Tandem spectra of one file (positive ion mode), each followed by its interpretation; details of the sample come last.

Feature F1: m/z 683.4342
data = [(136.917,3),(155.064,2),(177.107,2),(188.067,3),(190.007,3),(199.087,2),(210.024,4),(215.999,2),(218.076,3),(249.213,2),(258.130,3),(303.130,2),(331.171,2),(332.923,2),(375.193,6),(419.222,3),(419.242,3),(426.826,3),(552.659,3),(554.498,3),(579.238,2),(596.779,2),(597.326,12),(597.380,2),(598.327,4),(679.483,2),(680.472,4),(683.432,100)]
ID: Best ion formula, uncertain: C35H64NaO11+. This ion alone may not settle the call. Retention time: 488 s.

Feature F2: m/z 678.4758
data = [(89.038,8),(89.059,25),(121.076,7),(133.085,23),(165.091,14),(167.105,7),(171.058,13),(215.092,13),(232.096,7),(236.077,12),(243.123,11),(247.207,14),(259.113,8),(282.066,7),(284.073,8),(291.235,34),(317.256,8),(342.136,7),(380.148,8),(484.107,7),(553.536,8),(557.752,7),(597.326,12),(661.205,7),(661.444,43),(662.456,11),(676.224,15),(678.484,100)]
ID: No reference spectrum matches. No formula scored well. Mass differences fit NH3 to 661.444. Retention time: 489 s.

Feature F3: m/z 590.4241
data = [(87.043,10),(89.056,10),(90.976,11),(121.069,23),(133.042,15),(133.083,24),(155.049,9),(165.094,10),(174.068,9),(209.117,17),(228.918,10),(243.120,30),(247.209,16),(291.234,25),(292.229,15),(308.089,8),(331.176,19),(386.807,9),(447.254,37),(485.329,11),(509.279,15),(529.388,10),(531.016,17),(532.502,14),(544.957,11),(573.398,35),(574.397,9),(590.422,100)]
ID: The ion is C31H60NO9+. A better scan would help confirm this. Retention time: 490 s.

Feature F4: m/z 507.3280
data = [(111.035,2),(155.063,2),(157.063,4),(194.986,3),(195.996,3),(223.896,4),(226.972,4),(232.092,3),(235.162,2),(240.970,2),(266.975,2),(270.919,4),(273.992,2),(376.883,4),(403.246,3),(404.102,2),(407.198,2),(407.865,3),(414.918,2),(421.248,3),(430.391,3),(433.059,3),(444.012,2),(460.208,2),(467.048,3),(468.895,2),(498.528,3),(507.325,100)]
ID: The ion is C27H48NaO7+. This ion alone may not settle the call. Retention time: 494 s.

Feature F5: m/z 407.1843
data = [(115.044,2),(161.024,2,"C9H5O3+"),(189.017,4),(189.061,4),(190.017,4),(231.065,55,"C13H11O4+"),(249.070,5),(285.105,3),(287.128,5,"C17H19O4+"),(309.109,3,"C19H17O4+ loss of C6H10O"),(337.204,5),(351.120,32,"C21H19O5+ loss of C4H8"),(352.126,8),(384.154,2),(389.211,2),(407.185,100,"C25H27O5+ precursor")]
ID: Ion C25H27O5+, likely [M+H]+ of C25H26O5; structure open. Estimated probability 0.82. Retention time: 522 s.
Possible structures for C25H26O5 [M+H]+ (probability): Erythrisenegalone, CC(C)=CCc1c(O)c2c(c3c1OC(C)(C)C=C3)OC(c1ccc(O)cc1)CC2=O: 0.08; CC(C)=CCc1c(O)c(C(=O)C=Cc2ccc(O)cc2)c(O)c2c1OC(C)(C)C=C2: 0.04; lupinifolin, CC(C)=CCc1c2c(c(O)c3c1OC(c1ccc(O)cc1)CC3=O)C=CC(C)(C)O2: 0.04; minimiflorin, CC(C)=CCc1c2c(c(O)c3c1OC(c1ccccc1O)CC3=O)C=CC(C)(C)O2: 0.04; Xanthohumol E, CC(C)=CCc1c(O)c2c(c(C(=O)C=Cc3ccc(O)cc3)c1O)OC(C)(C)C=C2: 0.03; other: 0.77

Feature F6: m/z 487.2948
data = [(165.066,7,"C6H14O3P+"),(199.023,5),(226.963,4),(263.046,12,"C13H12O4P+"),(319.105,31),(375.170,100,"C21H28O4P+"),(376.176,17),(377.183,4),(412.895,6),(427.790,4),(431.236,59,"C25H36O4P+ loss of C4H8"),(432.242,24),(437.447,5),(449.014,4),(487.295,93,"C29H44O4P+ precursor")]
ID: [M+H]+ of C29H43O4P; best candidate, uncertain: CC(C)(C)c1cc2c(c(C(C)(C)C)c1)OP(=O)(O)Oc1c(cc(C(C)(C)C)cc1C(C)(C)C)C2. Estimated probability 0.54. Retention time: 539 s.
Possible structures for C29H43O4P [M+H]+ (probability): CC(C)(C)c1cc2c(c(C(C)(C)C)c1)OP(=O)(O)Oc1c(cc(C(C)(C)C)cc1C(C)(C)C)C2: 0.54; COP1(=O)Oc2c(cc(C(C)(C)C)cc2C(C)(C)C)-c2cc(C(C)(C)C)cc(C(C)(C)C)c2O1: 0.03; CC(C)(C)c1cc(C(C)(C)C)c2cc1Cc1cc(c(C(C)(C)C)cc1C(C)(C)C)OP(=O)(O)O2: 0.03; other: 0.40

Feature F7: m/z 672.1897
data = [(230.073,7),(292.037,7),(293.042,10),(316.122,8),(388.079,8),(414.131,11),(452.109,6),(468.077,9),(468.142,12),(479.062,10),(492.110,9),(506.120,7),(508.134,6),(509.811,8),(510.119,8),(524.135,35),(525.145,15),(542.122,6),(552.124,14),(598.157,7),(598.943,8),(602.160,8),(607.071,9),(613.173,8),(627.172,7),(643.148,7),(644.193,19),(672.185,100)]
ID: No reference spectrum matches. Tentative formulas, best first: C32H34NO15+, score 0.11. Mass differences fit CO to 644.193. Retention time: 541 s.

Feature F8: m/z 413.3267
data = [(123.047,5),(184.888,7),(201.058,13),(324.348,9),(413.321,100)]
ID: Best ion formula, uncertain: C22H46NaO5+. This ion alone may not settle the call. Retention time: 581 s.

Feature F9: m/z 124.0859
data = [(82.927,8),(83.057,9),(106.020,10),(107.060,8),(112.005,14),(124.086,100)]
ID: The ion is C6H10N3+. A better scan would help confirm this. Retention time: 587 s.

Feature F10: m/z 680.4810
data = [(252.046,12),(263.950,8),(308.106,8),(329.912,11),(347.311,9),(383.146,36),(385.144,12),(439.131,9),(439.210,32),(440.215,13),(495.259,55),(495.305,22,"C31H44O3P+"),(496.268,16),(496.406,10),(497.267,13),(531.308,11),(551.331,35,"C34H48O4P+"),(552.361,26,"C34H51NO3P+"),(552.768,11),(553.514,9),(584.857,9),(607.394,68,"C38H56O4P+ loss of C4H11N"),(608.380,21,"C37H55NO4P+ loss of C5H12"),(663.455,100,"C42H64O4P+ loss of NH3"),(664.453,43),(665.456,10),(677.396,10),(677.427,11)]
ID: Best ion formula, uncertain: C42H67NO4P+. Estimated probability 0.58. Retention time: 686 s.

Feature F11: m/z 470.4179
data = [(107.965,7),(109.100,11,"C8H13+"),(164.065,8),(173.991,8),(175.073,11),(195.019,11),(227.201,28,"C14H27O2+"),(270.242,100,"C16H32NO2+"),(271.250,12),(284.802,7),(288.257,8),(289.254,11),(290.253,8),(298.273,22,"C18H36NO2+"),(346.765,7),(369.832,5),(403.770,7),(403.956,14),(425.761,6),(468.422,9)]
ID: Best ion formula, uncertain: C28H56NO4+. Estimated probability 0.75. Retention time: 711 s.

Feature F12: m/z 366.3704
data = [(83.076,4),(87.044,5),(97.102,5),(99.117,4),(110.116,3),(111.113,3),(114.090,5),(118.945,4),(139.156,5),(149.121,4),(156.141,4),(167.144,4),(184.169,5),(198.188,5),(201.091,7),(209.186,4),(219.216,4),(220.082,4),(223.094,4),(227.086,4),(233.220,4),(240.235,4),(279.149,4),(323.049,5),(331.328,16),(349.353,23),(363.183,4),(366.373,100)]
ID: The ion is C24H48NO+. A better scan would help confirm this. Retention time: 736 s.

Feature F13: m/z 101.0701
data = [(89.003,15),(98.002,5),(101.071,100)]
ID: Best ion formula, uncertain: C4H9N2O+. A better scan would help confirm this. Retention time: 862 s.

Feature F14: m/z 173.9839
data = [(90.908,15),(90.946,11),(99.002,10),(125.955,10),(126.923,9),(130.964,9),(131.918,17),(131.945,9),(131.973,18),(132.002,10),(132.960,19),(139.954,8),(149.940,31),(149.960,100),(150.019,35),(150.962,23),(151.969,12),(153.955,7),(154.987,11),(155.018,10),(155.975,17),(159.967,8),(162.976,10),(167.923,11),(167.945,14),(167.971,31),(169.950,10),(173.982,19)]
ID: Likely inorganic or metal-containing ion. A better scan would help confirm this. Estimated probability 0.78. Retention time: 891 s.

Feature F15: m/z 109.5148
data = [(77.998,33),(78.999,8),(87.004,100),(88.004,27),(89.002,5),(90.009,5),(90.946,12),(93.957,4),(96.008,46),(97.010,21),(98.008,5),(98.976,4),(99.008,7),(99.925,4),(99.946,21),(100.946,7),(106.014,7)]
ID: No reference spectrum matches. No formula scored well. Retention time: 901 s.

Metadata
Organism or sample type: Citrus sinensis
MS platform: maXis 4G
Material: leaf
Extract: ethanol
Strain: Valencia orange
Data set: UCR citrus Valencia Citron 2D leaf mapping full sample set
